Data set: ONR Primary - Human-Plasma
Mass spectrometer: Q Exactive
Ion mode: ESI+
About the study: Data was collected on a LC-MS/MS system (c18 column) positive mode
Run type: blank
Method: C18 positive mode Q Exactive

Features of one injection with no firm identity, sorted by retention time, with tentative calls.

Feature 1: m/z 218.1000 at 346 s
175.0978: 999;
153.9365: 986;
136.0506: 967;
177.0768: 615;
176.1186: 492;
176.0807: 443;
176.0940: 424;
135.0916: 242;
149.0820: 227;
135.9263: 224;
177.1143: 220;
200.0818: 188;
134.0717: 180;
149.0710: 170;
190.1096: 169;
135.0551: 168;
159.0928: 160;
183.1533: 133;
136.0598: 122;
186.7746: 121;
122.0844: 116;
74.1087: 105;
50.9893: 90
Not annotated.

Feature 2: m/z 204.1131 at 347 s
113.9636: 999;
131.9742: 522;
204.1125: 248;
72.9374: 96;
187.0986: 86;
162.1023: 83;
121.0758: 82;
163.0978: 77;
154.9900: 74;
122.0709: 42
Tentative composition C11H14N3O+. The call may need more than this one scan. Some main peaks are unassigned, so the spectrum may be mixed.

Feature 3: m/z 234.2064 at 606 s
234.2061: 999 C12H28NO3+ (precursor);
186.1855: 501 C11H24NO+ (loss of CH4O2);
74.0603: 70 C3H8NO+;
199.4173: 58;
95.4218: 56;
109.2720: 50;
83.5233: 49
Likely formula C12H27NO3 ([M+H]+, ion C12H28NO3+). This scan alone may not settle the call.
Ranked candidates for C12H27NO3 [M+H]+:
N,N-bis(2-hydroxyethyl)octan-1-amine oxide, CCCCCCCC[N+]([O-])(CCO)CCO 0.47
CCCCC(CC)C[N+]([O-])(CCO)CCO (in silico) 0.03
something else 0.50

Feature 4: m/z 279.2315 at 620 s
279.2314: 999 C18H31O2+ (precursor);
95.0855: 886 C7H11+;
219.0574: 442;
109.1006: 334 C8H13+;
81.0701: 322 C6H9+;
67.0544: 254 C5H7+;
85.1011: 236 C6H13+;
64.9776: 222;
103.9946: 213;
251.8475: 190;
135.8185: 173;
149.0230: 169;
55.9556: 159
A weak lead: FA 18:3, C18H30O2, [M+H]+.

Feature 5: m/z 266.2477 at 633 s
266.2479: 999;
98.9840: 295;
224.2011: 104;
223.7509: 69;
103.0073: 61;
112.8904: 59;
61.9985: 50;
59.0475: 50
Tentative composition C17H32NO+.

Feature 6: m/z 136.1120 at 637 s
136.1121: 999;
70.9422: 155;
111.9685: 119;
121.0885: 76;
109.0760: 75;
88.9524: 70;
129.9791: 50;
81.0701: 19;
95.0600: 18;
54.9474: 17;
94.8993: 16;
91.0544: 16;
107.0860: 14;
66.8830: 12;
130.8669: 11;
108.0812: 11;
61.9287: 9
Ion formula C9H14N+; adduct and structure open.

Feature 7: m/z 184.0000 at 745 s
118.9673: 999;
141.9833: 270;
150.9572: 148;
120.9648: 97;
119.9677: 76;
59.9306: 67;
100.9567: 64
Likely inorganic or metal-containing ion.
